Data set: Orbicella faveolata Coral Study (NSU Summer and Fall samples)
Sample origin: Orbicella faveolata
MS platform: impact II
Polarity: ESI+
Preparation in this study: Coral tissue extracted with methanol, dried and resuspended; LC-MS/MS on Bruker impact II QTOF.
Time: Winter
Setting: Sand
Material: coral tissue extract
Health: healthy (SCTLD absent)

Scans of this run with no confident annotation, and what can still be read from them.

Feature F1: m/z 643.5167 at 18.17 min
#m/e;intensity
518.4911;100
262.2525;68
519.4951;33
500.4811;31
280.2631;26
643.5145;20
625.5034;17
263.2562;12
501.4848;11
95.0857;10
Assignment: Ion C36H72N2O5P+, likely [M+H]+ of C36H71N2O5P; structure open.

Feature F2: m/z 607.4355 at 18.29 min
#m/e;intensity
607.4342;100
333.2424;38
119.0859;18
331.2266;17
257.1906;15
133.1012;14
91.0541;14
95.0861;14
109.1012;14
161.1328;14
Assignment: Ion formula probably C39H59O5+.
Assigned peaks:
  91.0541 C7H7+
  95.0861 C7H11+
  109.1012 C8H13+
  119.0859 C9H11+
  133.1012 C10H13+
  161.1328 C12H17+
  257.1906 C18H25O+
  331.2266 C21H31O3+
  333.2424 C21H33O3+
  607.4342 C39H59O5+ precursor

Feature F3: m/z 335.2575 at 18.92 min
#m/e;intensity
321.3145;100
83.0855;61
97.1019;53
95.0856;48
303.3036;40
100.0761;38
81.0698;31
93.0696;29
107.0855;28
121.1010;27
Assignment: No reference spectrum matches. No formula scored well. Low-mass fragments fit 121.1010 C9H13+, 107.0855 C8H11+, 100.0761 C5H10NO+, 97.1019 C7H13+, 95.0856 C7H11+, 93.0696 C7H9+, 83.0855 C6H11+, 81.0698 C6H9+.

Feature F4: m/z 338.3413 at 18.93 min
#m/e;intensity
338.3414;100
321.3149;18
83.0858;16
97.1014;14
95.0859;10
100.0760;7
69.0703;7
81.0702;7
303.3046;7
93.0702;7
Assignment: Ion C22H44NO+, likely [M+H]+ of C22H43NO; structure open. Likely class: Fatty Acyls.
Assigned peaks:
  69.0703 C5H9+
  81.0702 C6H9+
  83.0858 C6H11+
  93.0702 C7H9+
  95.0859 C7H11+
  97.1014 C7H13+
  100.0760 C5H10NO+
  303.3046 C22H39+ (H2O + NH3 lost)
  321.3149 C22H41O+ (NH3 lost)
  338.3414 C22H44NO+ precursor

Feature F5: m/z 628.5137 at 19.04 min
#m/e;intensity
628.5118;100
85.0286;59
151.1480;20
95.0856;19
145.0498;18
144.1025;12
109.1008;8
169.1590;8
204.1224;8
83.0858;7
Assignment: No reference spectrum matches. Tentative formulas, best first: C36H70NO7+ (score 0.85, explains 93%). Under C36H70NO7+: fragments: 169.1590 C11H21O+, 151.1480 C11H19+, 145.0498 C6H9O4+, 144.1025 C7H14NO2+, 109.1008 C8H13+, 95.0856 C7H11+, 85.0286 C4H5O2+, 83.0858 C6H11+.

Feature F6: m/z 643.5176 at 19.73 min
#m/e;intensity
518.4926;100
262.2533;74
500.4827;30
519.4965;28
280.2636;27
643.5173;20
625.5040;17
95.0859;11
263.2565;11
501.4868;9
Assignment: Ion C36H72N2O5P+, likely [M+H]+ of C36H71N2O5P; structure open.
Chance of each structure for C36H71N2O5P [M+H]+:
  57% CCCCCCCCCC=CCCC=CC(O)C(COP(=O)(O)CCN)NC(=O)CCCCCCCCCCCCCCC
  43% none of these
Assigned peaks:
  95.0859 C7H11+
  262.2533 C18H32N+
  280.2636 C18H34NO+
  500.4827 C34H62NO+
  518.4926 C34H64NO2+
  643.5173 C36H72N2O5P+ precursor

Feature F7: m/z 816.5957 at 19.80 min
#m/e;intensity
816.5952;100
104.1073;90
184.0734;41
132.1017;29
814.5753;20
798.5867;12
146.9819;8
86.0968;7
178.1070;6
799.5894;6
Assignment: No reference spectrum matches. No formula scored well. Precursor loses H2O to 798.5867. Low-mass fragments fit 104.1073 C5H14NO+, 86.0968 C5H12N+. Often a marker: 104.1073 (choline); isomers are possible.

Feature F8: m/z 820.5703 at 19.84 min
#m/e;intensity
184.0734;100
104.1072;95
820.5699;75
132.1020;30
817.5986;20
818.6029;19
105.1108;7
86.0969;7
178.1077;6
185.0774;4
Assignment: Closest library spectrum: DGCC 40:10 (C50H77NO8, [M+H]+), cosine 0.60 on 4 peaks; too weak to name it. No formula scored well. Low-mass fragments fit 132.1020 C6H14NO2+, 104.1072 C5H14NO+, 86.0969 C5H12N+. Often a marker: 104.1072 (choline); isomers are possible.

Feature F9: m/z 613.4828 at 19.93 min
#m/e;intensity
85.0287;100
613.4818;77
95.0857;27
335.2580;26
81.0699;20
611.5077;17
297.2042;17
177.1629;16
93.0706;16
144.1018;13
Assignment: Ion formula probably C39H65O5+.
Assigned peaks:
  81.0699 C6H9+
  85.0287 C4H5O2+
  93.0706 C7H9+
  95.0857 C7H11+
  335.2580 C21H35O3+
  613.4818 C39H65O5+ precursor

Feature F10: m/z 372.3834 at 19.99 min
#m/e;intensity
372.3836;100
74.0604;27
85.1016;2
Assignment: Ion C23H50NO2+, likely [M+H]+ of C23H49NO2; structure open.
Assigned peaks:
  74.0604 C3H8NO+
  85.1016 C6H13+
  372.3836 C23H50NO2+ precursor

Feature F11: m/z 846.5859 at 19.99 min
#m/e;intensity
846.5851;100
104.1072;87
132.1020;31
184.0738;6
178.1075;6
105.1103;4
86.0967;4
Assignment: Ion formula probably C52H80NO8+.
Assigned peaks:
  86.0967 C5H12N+
  104.1072 C5H14NO+
  132.1020 C6H14NO2+
  178.1075 C7H16NO4+
  846.5851 C52H80NO8+ precursor

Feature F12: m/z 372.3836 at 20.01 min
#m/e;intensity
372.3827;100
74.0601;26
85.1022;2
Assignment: Ion C23H50NO2+, likely [M+H]+ of C23H49NO2; structure open.
Assigned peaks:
  74.0601 C3H8NO+
  85.1022 C6H13+
  372.3827 C23H50NO2+ precursor

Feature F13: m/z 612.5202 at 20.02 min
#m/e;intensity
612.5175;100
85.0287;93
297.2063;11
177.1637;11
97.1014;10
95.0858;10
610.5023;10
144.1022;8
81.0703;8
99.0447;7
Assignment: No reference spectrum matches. Tentative formulas, best first: C36H70NO6+ (score 0.81, explains 88%). Under C36H70NO6+: fragments: 297.2063 C17H29O4+, 177.1637 C13H21+, 99.0447 C5H7O2+, 97.1014 C7H13+, 95.0858 C7H11+, 85.0287 C4H5O2+, 81.0703 C6H9+.

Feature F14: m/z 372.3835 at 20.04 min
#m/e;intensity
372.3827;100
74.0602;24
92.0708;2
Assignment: Ion C23H50NO2+, likely [M+H]+ of C23H49NO2; structure open.
Assigned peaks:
  74.0602 C3H8NO+
  92.0708 C3H10NO2+
  372.3827 C23H50NO2+ precursor

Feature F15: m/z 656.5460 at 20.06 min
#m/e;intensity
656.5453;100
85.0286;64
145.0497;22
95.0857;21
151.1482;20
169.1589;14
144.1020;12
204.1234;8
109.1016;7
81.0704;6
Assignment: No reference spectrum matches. No formula scored well. Low-mass fragments fit 169.1589 C11H21O+, 151.1482 C11H19+, 144.1020 C7H14NO2+, 109.1016 C8H13+, 95.0857 C7H11+, 85.0286 C4H5O2+, 81.0704 C6H9+.

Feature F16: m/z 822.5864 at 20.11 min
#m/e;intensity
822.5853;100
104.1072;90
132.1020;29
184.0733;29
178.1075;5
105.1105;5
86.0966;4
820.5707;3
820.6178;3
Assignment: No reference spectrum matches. No formula scored well. Low-mass fragments fit 132.1020 C6H14NO2+, 104.1072 C5H14NO+. Often a marker: 104.1072 (choline); isomers are possible.

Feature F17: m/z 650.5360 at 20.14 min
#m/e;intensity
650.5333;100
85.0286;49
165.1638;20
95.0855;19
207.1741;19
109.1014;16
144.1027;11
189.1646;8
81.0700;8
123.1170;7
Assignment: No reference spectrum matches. Tentative formulas, best first: C39H72NO6+ (score 0.88, explains 90%). Under C39H72NO6+: fragments: 207.1741 C14H23O+, 189.1646 C14H21+, 165.1638 C12H21+, 123.1170 C9H15+, 109.1014 C8H13+, 95.0855 C7H11+, 85.0286 C4H5O2+, 81.0700 C6H9+.

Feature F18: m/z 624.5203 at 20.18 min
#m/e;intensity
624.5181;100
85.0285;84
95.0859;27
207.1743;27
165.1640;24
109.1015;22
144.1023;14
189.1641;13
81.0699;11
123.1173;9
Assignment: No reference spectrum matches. Tentative formulas, best first: C37H70NO6+ (score 0.86, explains 96%). Under C37H70NO6+: fragment formulas: 207.1743 C14H23O+, 189.1641 C14H21+, 165.1640 C12H21+, 123.1173 C9H15+, 109.1015 C8H13+, 95.0859 C7H11+, 85.0285 C4H5O2+, 81.0699 C6H9+.

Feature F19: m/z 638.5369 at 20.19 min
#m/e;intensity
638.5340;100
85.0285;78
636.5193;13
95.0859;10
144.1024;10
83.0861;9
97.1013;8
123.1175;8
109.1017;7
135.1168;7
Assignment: Ion formula probably C38H72NO6+.
Chance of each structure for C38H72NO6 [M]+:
  10% CCCCCCCCC=CCCCCCCCC(=O)OCCCCCCCCCCCCC(=O)OC(CC(=O)O)C[N+](C)(C)C (in silico)
  90% none of these
Assigned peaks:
  83.0861 C6H11+
  85.0285 C4H5O2+
  95.0859 C7H11+
  97.1013 C7H13+
  109.1017 C8H13+
  123.1175 C9H15+
  135.1168 C10H15+
  144.1024 C7H14NO2+
  638.5340 C38H72NO6+ precursor

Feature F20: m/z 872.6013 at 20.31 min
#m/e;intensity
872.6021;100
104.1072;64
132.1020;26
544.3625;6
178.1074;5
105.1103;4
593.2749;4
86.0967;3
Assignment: Ion formula probably C54H82NO8+.
Assigned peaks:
  86.0967 C5H12N+
  104.1072 C5H14NO+
  132.1020 C6H14NO2+
  178.1074 C7H16NO4+
  544.3625 C32H50NO6+
  872.6021 C54H82NO8+ precursor

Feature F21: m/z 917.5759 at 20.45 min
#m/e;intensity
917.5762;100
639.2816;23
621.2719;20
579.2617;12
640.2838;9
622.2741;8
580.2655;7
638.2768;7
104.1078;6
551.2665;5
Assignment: Ion C56H77N4O7+, likely [M+H]+ of C56H76N4O7; structure open. Likely class: Tetrapyrroles and derivatives. A better scan would help confirm this.
Chance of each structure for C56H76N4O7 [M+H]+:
  26% C=Cc1c(C)c2cc3nc(c4c5nc(cc6[nH]c(cc1[nH]2)c(C)c6CC)C(C)=C5C(=O)OC4(OC)C(=O)OC)C(CCC(=O)OCC=C(C)CCCC(C)CCCC(C)CCCC(C)C)C3C
  17% C=Cc1c2[nH]c(c1C)C=C1N=C(C(=C(O)C(=O)OC)C3=NC(=CC4=NC(=C2)C(C)=C4CC)C(C)=C3C(=O)OC)C(CCC(=O)OCC=C(C)CCCC(C)CCCC(C)CCCC(C)C)C1C
  57% none of these
Assigned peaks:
  104.1078 C5H14NO+
  551.2665 C33H35N4O4+
  579.2617 C34H35N4O5+
  621.2719 C36H37N4O6+
  638.2768 C36H38N4O7+•
  639.2816 C36H39N4O7+
  917.5762 C56H77N4O7+ precursor

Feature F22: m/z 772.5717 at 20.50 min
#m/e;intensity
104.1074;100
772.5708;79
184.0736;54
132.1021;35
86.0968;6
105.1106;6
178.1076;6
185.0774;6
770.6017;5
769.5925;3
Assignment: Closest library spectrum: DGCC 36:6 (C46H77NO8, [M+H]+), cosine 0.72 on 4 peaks; too weak to name it. No formula scored well. Low-mass fragments fit 132.1021 C6H14NO2+, 104.1074 C5H14NO+, 86.0968 C5H12N+. Often a marker: 104.1074 (choline); isomers are possible.

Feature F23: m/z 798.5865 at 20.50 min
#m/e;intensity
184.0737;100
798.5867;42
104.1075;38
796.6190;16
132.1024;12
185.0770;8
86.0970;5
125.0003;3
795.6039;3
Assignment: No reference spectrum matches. No formula scored well. Low-mass fragments fit 132.1024 C6H14NO2+, 104.1075 C5H14NO+, 86.0970 C5H12N+. Often a marker: 104.1075 (choline); isomers are possible.

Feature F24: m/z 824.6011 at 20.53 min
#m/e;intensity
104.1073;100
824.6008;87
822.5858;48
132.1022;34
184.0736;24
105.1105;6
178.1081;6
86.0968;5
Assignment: Ion formula probably C50H82NO8+.
Assigned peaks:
  86.0968 C5H12N+
  104.1073 C5H14NO+
  132.1022 C6H14NO2+
  178.1081 C7H16NO4+
  824.6008 C50H82NO8+ precursor

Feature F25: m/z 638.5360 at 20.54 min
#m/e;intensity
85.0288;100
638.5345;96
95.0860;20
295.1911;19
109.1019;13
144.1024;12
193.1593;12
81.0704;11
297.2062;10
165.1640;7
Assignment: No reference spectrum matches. Tentative formulas, best first: C38H72NO6+ (score 0.85, explains 86%). Under C38H72NO6+: fragment formulas: 297.2062 C17H29O4+, 295.1911 C17H27O4+, 193.1593 C13H21O+, 165.1640 C12H21+, 109.1019 C8H13+, 95.0860 C7H11+, 85.0288 C4H5O2+, 81.0704 C6H9+.

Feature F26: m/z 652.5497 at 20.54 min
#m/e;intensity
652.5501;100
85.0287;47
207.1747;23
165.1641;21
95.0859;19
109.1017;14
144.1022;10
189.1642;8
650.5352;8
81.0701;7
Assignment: Ion formula probably C39H74NO6+. A better scan would help confirm this.
Assigned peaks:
  81.0701 C6H9+
  85.0287 C4H5O2+
  95.0859 C7H11+
  109.1017 C8H13+
  144.1022 C7H14NO2+
  165.1641 C12H21+
  189.1642 C14H21+
  207.1747 C14H23O+
  652.5501 C39H74NO6+ precursor

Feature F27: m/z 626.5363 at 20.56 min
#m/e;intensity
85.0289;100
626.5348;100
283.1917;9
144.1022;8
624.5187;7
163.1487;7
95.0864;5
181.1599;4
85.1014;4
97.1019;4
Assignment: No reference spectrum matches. Tentative formulas, best first: C37H72NO6+ (score 0.79, explains 83%). Under C37H72NO6+: assigned ions: 283.1917 C16H27O4+, 181.1599 C12H21O+, 163.1487 C12H19+, 97.1019 C7H13+, 95.0864 C7H11+, 85.1014 C6H13+, 85.0289 C4H5O2+.

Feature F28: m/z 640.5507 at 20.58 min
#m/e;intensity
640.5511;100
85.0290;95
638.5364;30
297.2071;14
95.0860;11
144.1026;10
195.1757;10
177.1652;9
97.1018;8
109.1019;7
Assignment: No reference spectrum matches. Tentative formulas, best first: C38H74NO6+ (score 0.89, explains 73%). Under C38H74NO6+: main product ions: 297.2071 C17H29O4+, 195.1757 C13H23O+, 109.1019 C8H13+, 97.1018 C7H13+, 95.0860 C7H11+, 85.0290 C4H5O2+.

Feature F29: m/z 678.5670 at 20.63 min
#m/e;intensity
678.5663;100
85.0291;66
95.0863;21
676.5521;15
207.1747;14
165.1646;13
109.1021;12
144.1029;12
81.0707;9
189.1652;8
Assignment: Ion formula probably C41H76NO6+. The call may need more than this one scan.
Assigned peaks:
  81.0707 C6H9+
  85.0291 C4H5O2+
  95.0863 C7H11+
  109.1021 C8H13+
  165.1646 C12H21+
  189.1652 C14H21+
  207.1747 C14H23O+
  678.5663 C41H76NO6+ precursor

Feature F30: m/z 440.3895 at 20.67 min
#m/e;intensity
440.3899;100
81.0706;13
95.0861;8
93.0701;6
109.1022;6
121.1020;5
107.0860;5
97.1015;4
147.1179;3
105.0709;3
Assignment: Ion formula probably C30H50NO+. A better scan would help confirm this.
Assigned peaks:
  81.0706 C6H9+
  93.0701 C7H9+
  95.0861 C7H11+
  97.1015 C7H13+
  105.0709 C8H9+
  107.0860 C8H11+
  109.1022 C8H13+
  121.1020 C9H13+
  147.1179 C11H15+
  440.3899 C30H50NO+ precursor

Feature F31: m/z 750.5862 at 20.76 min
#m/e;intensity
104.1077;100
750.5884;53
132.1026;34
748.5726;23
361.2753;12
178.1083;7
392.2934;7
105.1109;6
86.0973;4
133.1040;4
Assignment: Ion C44H80NO8+, likely [M+H]+ of C44H79NO8; structure open. Likely class: Glycerolipids.
Assigned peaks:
  86.0973 C5H12N+
  104.1077 C5H14NO+
  132.1026 C6H14NO2+
  178.1083 C7H16NO4+
  361.2753 C23H37O3+
  750.5884 C44H80NO8+ precursor

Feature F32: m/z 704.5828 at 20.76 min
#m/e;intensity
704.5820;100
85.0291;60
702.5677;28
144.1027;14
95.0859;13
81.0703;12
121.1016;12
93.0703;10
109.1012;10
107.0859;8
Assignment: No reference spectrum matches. No formula scored well. Low-mass fragments fit 144.1027 C7H14NO2+, 121.1016 C9H13+, 109.1012 C8H13+, 107.0859 C8H11+, 95.0859 C7H11+, 93.0703 C7H9+, 85.0291 C4H5O2+, 81.0703 C6H9+.

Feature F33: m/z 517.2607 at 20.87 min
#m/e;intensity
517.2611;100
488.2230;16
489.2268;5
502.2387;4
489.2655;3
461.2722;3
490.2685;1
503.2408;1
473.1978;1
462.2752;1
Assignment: Ion formula probably C33H33N4O2+. Likely class: Tetrapyrroles and derivatives.
Chance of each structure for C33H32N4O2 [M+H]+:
  44% C=Cc1c(C)c2cc3nc4c5c6[nH]c(cc7nc(cc1[nH]2)C(C)=C7CC)c(C)c6C(=O)C5=C(O)CCC4C3C
  56% none of these
Assigned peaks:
  461.2722 C31H33N4+ (C2O2 lost)
  473.1978 C30H25N4O2+ (C3H8 lost)
  488.2230 C31H28N4O2+•
  489.2655 C32H33N4O+ (CO lost)
  502.2387 C32H30N4O2+•
  517.2611 C33H33N4O2+ precursor

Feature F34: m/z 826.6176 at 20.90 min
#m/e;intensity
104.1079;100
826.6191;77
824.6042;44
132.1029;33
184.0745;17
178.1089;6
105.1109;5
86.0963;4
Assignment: Ion formula probably C50H84NO8+.
Assigned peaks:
  104.1079 C5H14NO+
  132.1029 C6H14NO2+
  826.6191 C50H84NO8+ precursor
